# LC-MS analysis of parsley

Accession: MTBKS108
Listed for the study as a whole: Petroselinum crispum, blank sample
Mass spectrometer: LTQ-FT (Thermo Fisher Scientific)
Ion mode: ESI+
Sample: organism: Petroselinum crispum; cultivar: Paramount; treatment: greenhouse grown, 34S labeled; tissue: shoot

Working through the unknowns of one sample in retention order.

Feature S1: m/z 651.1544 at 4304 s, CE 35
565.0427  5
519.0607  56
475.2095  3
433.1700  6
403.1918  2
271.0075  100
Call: Ion C29H31O17+, likely [M+H]+ of C29H30O17; structure open. A better scan would help confirm this. Confidence 0.77.
Assigned peaks: 519.0607 C19H19O17+ (C10H12 lost); 271.0075 C10H7O9+

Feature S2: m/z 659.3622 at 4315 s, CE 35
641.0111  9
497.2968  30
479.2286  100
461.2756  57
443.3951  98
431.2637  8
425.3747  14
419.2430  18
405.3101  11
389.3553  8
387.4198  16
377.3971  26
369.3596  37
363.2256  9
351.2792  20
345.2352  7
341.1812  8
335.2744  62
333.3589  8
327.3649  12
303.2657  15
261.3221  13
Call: Ranked ion formulas (unconfirmed): C27H56N4O12P+ (score 0.33, explains 77%).

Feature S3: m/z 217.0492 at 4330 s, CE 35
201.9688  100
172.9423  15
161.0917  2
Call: The ion is C12H9O4+. A better scan would help confirm this. Some main peaks are unassigned, so the spectrum may be mixed.

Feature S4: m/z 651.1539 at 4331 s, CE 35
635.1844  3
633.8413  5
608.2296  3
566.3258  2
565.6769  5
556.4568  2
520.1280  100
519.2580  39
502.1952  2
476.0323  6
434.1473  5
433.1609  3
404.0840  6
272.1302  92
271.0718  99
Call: The ion is C29H31O17+. A better scan would help confirm this. Some main peaks are unassigned, so the spectrum may be mixed.

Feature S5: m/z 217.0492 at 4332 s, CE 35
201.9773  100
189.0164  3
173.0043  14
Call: The ion is C12H9O4+. A better scan would help confirm this. Some main peaks are unassigned, so the spectrum may be mixed.

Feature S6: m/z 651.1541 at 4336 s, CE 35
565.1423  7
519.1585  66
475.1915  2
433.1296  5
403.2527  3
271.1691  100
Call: The ion is C29H31O17+. A better scan would help confirm this. Confidence 0.98.
Assigned peaks: 433.1296 C25H21O7+; 271.1691 C18H23O2+

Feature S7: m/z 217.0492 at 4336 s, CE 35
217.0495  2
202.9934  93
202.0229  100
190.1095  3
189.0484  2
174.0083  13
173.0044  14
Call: The ion is C12H9O4+. A better scan would help confirm this. Some main peaks are unassigned, so the spectrum may be mixed.

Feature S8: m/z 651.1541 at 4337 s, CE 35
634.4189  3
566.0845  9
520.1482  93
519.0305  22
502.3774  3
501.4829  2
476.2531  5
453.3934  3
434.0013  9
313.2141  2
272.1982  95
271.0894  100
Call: The ion is C29H31O17+. A better scan would help confirm this. Some main peaks are unassigned, so the spectrum may be mixed.

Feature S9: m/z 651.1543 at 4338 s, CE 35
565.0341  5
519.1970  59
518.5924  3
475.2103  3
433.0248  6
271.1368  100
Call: The ion is C29H31O17+. A better scan would help confirm this.

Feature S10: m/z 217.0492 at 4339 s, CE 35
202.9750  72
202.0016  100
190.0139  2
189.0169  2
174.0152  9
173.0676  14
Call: The ion is C12H9O4+. A better scan would help confirm this. Some main peaks are unassigned, so the spectrum may be mixed.

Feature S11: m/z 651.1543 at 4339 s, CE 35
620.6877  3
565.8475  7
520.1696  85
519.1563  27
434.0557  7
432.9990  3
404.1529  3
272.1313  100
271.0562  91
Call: The ion is C29H31O17+. A better scan would help confirm this. Some main peaks are unassigned, so the spectrum may be mixed.

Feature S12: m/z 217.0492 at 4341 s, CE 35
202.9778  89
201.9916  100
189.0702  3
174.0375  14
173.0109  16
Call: The ion is C12H9O4+. A better scan would help confirm this. Some main peaks are unassigned, so the spectrum may be mixed.

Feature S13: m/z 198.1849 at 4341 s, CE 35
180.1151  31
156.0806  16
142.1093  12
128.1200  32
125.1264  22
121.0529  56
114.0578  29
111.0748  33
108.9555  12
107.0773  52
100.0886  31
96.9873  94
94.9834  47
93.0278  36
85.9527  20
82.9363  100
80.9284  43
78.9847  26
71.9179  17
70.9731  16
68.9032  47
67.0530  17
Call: Tentative composition C12H24NO+. Some main peaks are unassigned, so the spectrum may be mixed.

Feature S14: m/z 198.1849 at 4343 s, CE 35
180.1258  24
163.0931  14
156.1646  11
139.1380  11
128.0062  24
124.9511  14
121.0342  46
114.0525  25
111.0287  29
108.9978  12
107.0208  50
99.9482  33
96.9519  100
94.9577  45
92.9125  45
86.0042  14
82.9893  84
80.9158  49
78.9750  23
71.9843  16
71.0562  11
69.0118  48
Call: Tentative composition C12H24NO+. Some main peaks are unassigned, so the spectrum may be mixed. The spectrum may be mixed.

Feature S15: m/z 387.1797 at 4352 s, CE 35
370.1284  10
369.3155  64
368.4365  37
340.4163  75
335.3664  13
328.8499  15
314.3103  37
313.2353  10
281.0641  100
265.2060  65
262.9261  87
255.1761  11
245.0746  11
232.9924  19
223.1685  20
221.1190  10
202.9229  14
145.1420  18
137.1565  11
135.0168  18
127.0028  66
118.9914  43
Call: Tentative composition C22H27O6+. Some main peaks are unassigned, so the spectrum may be mixed.

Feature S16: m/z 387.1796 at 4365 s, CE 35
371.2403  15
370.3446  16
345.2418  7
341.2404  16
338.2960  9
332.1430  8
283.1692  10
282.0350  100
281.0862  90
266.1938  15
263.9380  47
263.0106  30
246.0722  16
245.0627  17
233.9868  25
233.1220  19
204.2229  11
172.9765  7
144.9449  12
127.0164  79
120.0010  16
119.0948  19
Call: Tentative composition C22H27O6+. A better scan would help confirm this. Some main peaks are unassigned, so the spectrum may be mixed.

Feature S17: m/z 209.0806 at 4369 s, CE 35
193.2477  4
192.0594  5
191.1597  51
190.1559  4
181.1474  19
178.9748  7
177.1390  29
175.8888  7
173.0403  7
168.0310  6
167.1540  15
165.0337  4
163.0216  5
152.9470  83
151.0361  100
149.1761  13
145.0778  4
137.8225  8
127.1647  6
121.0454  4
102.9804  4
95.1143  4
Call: Tentative composition C11H13O4+. A better scan would help confirm this. Some main peaks are unassigned, so the spectrum may be mixed.

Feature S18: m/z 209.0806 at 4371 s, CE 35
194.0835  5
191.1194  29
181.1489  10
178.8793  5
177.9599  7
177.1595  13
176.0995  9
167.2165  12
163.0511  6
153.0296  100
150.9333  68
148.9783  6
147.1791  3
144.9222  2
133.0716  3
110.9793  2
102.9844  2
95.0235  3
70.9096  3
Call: Tentative composition C11H13O4+. A better scan would help confirm this. Some main peaks are unassigned, so the spectrum may be mixed.

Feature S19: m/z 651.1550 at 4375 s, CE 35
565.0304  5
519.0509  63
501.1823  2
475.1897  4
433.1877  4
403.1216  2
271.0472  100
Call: The ion is C29H31O17+. A better scan would help confirm this.

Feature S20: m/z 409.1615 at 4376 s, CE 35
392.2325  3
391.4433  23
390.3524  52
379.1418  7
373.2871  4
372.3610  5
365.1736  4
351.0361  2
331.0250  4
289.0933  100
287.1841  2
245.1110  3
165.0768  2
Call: Tentative composition C22H26NaO6+. Another ion of the same compound would help confirm this. Some main peaks are unassigned, so the spectrum may be mixed. The spectrum may be mixed.

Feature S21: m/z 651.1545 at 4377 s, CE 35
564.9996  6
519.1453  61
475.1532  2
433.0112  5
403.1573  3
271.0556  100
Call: The ion is C29H31O17+. A better scan would help confirm this.

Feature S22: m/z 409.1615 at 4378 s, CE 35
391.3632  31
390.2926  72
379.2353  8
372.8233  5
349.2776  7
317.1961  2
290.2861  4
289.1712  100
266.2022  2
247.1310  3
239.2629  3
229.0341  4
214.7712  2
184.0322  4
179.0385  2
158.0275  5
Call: Tentative composition C22H26NaO6+. Another ion of the same compound would help confirm this. Some main peaks are unassigned, so the spectrum may be mixed. The spectrum may be mixed.
